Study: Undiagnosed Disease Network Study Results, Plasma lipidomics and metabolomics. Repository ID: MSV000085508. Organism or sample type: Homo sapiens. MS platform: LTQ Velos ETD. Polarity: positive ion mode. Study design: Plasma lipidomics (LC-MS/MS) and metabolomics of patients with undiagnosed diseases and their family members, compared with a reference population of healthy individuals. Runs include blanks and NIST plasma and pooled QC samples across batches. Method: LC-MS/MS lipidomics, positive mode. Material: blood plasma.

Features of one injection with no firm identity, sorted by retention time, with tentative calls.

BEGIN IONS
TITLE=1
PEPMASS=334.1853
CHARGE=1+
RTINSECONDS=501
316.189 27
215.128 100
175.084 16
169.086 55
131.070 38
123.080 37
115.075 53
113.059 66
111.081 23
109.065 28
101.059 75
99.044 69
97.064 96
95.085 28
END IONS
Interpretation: Tentative composition C15H28NO7+. The call may need more than this one scan. (p = 0.81).
Peaks:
- 95.085 C7H11+
- 97.064 C6H9O+
- 99.044 C5H7O2+
- 101.059 C5H9O2+
- 109.065 C7H9O+
- 111.081 C7H11O+
- 113.059 C6H9O2+
- 115.075 C6H11O2+
- 123.080 C8H11O+
- 131.070 C6H11O3+
- 169.086 C9H13O3+ loss of C6H15NO4
- 215.128 C11H19O4+ loss of C4H9NO3

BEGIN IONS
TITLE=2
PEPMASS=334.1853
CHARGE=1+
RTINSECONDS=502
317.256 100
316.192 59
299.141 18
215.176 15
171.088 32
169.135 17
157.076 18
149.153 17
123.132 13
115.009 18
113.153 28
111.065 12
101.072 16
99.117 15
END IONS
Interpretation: Fragments with one fitting formula: 157.076 C10H9N2+, 99.117 C7H15+. Formula: undetermined. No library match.

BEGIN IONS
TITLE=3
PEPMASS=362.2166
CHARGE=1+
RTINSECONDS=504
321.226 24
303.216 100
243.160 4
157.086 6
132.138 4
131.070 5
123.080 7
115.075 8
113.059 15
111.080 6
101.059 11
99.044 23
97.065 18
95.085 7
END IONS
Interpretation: Likely formula C17H28O7 ([M+NH4]+, ion C17H32NO7+). A better scan would help confirm this. (p = 0.74).
Peaks:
- 95.085 C7H11+
- 97.065 C6H9O+
- 99.044 C5H7O2+
- 101.059 C5H9O2+
- 111.080 C7H11O+
- 113.059 C6H9O2+
- 115.075 C6H11O2+
- 123.080 C8H11O+
- 131.070 C6H11O3+
- 157.086 C8H13O3+
- 303.216 C16H31O5+ loss of CHNO2

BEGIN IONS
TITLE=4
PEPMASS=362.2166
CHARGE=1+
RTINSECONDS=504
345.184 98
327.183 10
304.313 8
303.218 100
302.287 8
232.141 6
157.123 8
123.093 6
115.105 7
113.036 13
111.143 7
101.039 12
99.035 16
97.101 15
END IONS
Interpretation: The ion is C17H32NO7+. A better scan would help confirm this.

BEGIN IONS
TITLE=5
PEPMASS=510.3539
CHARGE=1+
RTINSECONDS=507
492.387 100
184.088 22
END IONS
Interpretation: Tentative composition C25H53NO7P+. Some main peaks are unassigned, so the spectrum may be mixed.

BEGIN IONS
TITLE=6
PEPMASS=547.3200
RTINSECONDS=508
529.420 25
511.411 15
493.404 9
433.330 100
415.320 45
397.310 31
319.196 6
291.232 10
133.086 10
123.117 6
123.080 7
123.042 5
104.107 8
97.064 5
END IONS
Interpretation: Fragments with one fitting formula: 133.086 C6H13O3+, 123.117 C9H15+, 123.080 C8H11O+, 104.107 C5H14NO+, 97.064 C6H9O+. Formula: undetermined. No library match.

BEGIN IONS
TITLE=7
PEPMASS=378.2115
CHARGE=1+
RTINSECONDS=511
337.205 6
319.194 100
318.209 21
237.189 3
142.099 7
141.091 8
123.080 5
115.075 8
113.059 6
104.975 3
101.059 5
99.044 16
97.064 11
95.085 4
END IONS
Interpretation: Tentative composition C17H32NO8+. The call may need more than this one scan.

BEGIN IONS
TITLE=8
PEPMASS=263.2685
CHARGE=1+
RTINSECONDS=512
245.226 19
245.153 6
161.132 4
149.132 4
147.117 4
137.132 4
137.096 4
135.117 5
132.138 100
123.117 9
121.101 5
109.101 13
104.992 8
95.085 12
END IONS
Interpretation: Tentative composition C14H35N2O2+. (p = 0.74).
Peaks:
- 95.085 C7H11+ loss of C7H24N2O2
- 109.101 C8H13+ loss of C6H22N2O2
- 121.101 C9H13+ loss of C5H22N2O2
- 123.117 C9H15+ loss of C5H20N2O2
- 132.138 C7H18NO+ loss of C7H17NO
- 135.117 C10H15+ loss of C4H20N2O2
- 137.132 C10H17+ loss of C4H18N2O2

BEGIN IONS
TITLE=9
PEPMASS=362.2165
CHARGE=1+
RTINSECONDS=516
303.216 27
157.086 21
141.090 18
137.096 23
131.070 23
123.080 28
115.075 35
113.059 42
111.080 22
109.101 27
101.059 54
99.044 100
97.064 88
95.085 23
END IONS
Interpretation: Likely formula C17H28O7 ([M+NH4]+, ion C17H32NO7+). (p = 0.79).
Peaks:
- 95.085 C7H11+
- 97.064 C6H9O+
- 99.044 C5H7O2+
- 101.059 C5H9O2+
- 109.101 C8H13+
- 111.080 C7H11O+
- 113.059 C6H9O2+
- 115.075 C6H11O2+
- 123.080 C8H11O+
- 131.070 C6H11O3+
- 137.096 C9H13O+
- 141.090 C8H13O2+
- 157.086 C8H13O3+
- 303.216 C16H31O5+ loss of CHNO2

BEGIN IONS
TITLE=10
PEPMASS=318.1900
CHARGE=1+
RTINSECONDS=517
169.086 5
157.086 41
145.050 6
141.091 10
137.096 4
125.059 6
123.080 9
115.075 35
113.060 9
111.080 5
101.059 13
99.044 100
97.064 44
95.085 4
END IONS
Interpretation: Likely formula C15H24O6 ([M+NH4]+, ion C15H28NO6+). (p = 0.87).
Possible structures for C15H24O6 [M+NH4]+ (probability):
- CC=COC1C(C2COC(C)(C)O2)OC2OC(C)(C)OC21 (11%)
- other (89%)
Peaks:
- 97.064 C6H9O+
- 99.044 C5H7O2+
- 101.059 C5H9O2+
- 111.080 C7H11O+
- 113.060 C6H9O2+
- 115.075 C6H11O2+
- 123.080 C8H11O+ loss of C7H17NO5
- 125.059 C7H9O2+ loss of C8H19NO4
- 137.096 C9H13O+ loss of C6H15NO5
- 141.091 C8H13O2+ loss of C7H15NO4
- 145.050 C6H9O4+ loss of C9H19NO2
- 157.086 C8H13O3+ loss of C7H15NO3
- 169.086 C9H13O3+ loss of C6H15NO3

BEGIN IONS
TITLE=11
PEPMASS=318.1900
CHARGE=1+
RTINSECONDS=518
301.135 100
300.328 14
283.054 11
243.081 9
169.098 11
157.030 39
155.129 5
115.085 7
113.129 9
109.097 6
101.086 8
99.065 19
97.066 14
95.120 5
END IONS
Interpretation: The ion is C15H28NO6+. A better scan would help confirm this. Some main peaks are unassigned, so the spectrum may be mixed.

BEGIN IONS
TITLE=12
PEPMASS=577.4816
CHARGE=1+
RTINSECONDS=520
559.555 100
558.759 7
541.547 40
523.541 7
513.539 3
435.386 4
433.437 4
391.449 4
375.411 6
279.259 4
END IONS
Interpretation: The ion is C36H65O5+. A better scan would help confirm this. Some main peaks are unassigned, so the spectrum may be mixed.

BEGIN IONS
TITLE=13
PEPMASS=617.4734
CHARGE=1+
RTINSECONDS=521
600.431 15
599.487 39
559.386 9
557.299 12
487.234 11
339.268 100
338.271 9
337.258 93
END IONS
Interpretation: Tentative composition C36H66NaO6+. A better scan would help confirm this. (p = 0.80).
Peaks:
- 337.258 C17H37O6+
- 339.268 C24H35O+

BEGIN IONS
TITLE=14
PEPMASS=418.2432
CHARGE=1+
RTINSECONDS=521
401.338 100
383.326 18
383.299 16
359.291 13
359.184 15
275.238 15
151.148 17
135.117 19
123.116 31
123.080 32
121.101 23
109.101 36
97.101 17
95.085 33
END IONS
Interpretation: Tentative composition C20H36NO8+. A better scan would help confirm this. (p = 0.65).
Peaks:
- 95.085 C7H11+
- 97.101 C7H13+
- 109.101 C8H13+
- 121.101 C9H13+
- 123.080 C8H11O+
- 123.116 C9H15+
- 135.117 C10H15+
- 151.148 C11H19+

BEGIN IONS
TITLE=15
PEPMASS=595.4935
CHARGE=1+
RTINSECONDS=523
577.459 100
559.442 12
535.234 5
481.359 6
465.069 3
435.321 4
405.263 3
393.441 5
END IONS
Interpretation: Tentative composition C36H67O6+. A better scan would help confirm this. Some main peaks are unassigned, so the spectrum may be mixed.
